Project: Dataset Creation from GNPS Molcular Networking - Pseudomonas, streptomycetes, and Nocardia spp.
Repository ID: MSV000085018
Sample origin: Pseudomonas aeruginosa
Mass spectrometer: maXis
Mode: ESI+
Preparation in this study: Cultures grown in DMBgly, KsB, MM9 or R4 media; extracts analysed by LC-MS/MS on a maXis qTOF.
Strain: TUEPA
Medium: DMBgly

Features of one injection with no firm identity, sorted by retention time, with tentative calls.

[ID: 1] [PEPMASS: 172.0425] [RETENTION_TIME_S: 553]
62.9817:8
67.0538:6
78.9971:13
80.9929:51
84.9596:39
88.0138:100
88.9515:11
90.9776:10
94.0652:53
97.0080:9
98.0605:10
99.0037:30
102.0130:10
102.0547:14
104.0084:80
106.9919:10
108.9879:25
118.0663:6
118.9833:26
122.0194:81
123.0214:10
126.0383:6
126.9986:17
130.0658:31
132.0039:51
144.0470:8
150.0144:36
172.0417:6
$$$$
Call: Tentative composition C7H10NO2S+. This spectrum alone may not be enough to confirm it. Some main peaks are unassigned, so the spectrum may be mixed.

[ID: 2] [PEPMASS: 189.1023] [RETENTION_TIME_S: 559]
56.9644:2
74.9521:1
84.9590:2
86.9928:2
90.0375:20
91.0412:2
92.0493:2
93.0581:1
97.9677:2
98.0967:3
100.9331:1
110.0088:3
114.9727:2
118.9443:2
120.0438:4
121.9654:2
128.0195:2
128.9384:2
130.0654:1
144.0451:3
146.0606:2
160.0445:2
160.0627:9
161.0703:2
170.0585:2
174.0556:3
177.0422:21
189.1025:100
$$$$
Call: Neutral losses: C2H7N to 144.0451. Small ions: 130.0654 C9H8N+, 92.0493 C6H6N+.

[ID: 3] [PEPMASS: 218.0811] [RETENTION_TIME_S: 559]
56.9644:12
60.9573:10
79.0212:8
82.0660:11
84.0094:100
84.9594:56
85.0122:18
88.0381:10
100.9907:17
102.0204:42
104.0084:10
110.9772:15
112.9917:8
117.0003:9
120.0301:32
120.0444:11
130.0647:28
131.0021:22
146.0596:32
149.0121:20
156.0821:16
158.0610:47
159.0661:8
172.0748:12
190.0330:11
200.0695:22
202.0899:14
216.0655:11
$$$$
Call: Tentative composition C12H12NO3+.

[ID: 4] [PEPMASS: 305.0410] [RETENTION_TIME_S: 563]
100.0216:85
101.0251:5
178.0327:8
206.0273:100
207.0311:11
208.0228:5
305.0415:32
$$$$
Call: Ion C14H13N2O2S2+, likely [M+H]+ of C14H12N2O2S2; structure open.
Fragment ions: 305.0415: precursor | 206.0273: C10H8NO2S+ | 178.0327: C9H8NOS+ | 100.0216: C4H6NS+

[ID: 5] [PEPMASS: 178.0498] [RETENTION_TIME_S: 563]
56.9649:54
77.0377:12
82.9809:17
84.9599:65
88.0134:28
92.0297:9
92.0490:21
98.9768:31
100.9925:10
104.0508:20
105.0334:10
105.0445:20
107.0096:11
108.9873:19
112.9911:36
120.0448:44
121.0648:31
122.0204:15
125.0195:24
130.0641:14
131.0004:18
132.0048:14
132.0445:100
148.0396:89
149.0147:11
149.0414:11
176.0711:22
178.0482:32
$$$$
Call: Ion C9H8NO3+, likely [M+H]+ of C9H7NO3; structure open. Some main peaks are unassigned, so the spectrum may be mixed.

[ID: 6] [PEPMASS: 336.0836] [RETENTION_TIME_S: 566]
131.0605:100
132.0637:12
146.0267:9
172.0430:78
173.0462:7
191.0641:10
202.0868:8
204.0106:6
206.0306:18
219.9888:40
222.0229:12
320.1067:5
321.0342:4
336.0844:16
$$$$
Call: Tentative composition C15H18N3O2S2+.
Fragment ions: 336.0844: precursor | 219.9888: C10H6NOS2+ | 206.0306: C7H12NO2S2+ | 204.0106: C10H6NO2S+ | 202.0868: C12H12NO2+ | 191.0641: C10H11N2S+ | 172.0430: C7H10NO2S+ | 146.0267: C5H8NO2S+ | 131.0605: C8H7N2+

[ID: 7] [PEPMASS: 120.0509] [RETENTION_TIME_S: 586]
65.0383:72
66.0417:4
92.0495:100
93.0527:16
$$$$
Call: No annotation.

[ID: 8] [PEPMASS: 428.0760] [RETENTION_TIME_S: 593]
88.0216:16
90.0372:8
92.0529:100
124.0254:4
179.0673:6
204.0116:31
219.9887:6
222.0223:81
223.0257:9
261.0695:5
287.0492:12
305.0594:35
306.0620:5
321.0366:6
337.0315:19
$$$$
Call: Formula candidates: C16H18N3O9S+ 0.12.

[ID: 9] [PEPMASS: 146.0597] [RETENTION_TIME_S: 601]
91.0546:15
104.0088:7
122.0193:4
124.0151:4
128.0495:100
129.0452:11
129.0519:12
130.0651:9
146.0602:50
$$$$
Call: Composition C9H8NO+; not identified further. This scan alone may not settle the call.
Fragment ions: 146.0602: precursor | 128.0495: C9H6N+ | 91.0546: C7H7+

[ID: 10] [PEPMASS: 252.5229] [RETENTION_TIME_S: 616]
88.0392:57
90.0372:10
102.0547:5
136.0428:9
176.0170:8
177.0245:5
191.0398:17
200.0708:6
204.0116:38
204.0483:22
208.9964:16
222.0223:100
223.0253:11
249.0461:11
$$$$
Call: Not annotated.

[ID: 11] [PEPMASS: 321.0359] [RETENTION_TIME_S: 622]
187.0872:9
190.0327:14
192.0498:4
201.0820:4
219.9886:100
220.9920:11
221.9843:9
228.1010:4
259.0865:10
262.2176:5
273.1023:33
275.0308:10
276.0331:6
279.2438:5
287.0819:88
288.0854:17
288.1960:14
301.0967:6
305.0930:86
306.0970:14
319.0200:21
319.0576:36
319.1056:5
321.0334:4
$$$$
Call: Composition C14H13N2O3S2+; not identified further. Another ion of the same compound would help confirm this. Some main peaks are unassigned, so the spectrum may be mixed.

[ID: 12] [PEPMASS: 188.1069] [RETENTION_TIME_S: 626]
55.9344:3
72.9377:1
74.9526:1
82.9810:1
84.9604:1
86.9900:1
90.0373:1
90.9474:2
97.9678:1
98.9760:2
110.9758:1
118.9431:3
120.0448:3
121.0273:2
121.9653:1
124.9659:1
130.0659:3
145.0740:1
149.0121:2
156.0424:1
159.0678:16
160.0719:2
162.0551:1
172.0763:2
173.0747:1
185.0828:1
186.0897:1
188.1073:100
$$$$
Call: Ion C12H14NO+, likely [M+H]+ of C12H13NO; structure open.
Structure candidates for C12H13NO [M+H]+, most likely first: 2-propylquinolin-4-ol, CCCc1cc(=O)c2ccccc2[nH]1, p=38% | other, p=62%
Fragment ions: 188.1073: precursor | 172.0763: C11H10NO+ | 159.0678: C10H9NO+• | 130.0659: C9H8N+ | 120.0448: C7H6NO+

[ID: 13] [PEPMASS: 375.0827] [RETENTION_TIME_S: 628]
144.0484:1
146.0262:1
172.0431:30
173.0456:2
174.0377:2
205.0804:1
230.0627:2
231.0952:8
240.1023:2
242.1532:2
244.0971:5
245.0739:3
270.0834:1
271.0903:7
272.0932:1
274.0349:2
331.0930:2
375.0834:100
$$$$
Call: Formula candidates: C18H19N2O3S2+ 0.56. If right, neutral C18H18N2O3S2, [M+H]+. Under C18H19N2O3S2+: peaks explained: 331.0930 C17H19N2OS2+, 274.0349 C14H12NOS2+, 271.0903 C15H15N2OS+, 245.0739 C13H13N2OS+, 244.0971 C14H14NO3+, 240.1023 C15H14NO2+, 231.0952 C13H15N2S+, 230.0627 C13H12NOS+, 205.0804 C11H13N2S+, 174.0377 C10H8NS+, 172.0431 C7H10NO2S+, 146.0262 C5H8NO2S+, 144.0484 C6H10NOS+.

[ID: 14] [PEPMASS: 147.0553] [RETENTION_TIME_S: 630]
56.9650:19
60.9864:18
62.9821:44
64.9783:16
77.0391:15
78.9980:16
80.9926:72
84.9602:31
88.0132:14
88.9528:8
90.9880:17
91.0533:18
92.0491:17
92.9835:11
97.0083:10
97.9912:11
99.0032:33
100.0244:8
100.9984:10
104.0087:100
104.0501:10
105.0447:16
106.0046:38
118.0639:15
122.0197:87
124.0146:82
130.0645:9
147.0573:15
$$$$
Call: Ion C8H7N2O+, likely [M+H]+ of C8H6N2O; structure open. Some main peaks are unassigned, so the spectrum may be mixed.

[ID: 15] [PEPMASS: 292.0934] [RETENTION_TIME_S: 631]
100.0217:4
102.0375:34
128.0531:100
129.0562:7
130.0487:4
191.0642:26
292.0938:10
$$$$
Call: Formula candidates: C14H18N3S2+ 0.51. If right, neutral C14H17N3S2, [M+H]+. Under C14H18N3S2+: assigned ions: 191.0642 C10H11N2S+, 128.0531 C6H10NS+, 102.0375 C4H8NS+, 100.0217 C4H6NS+.
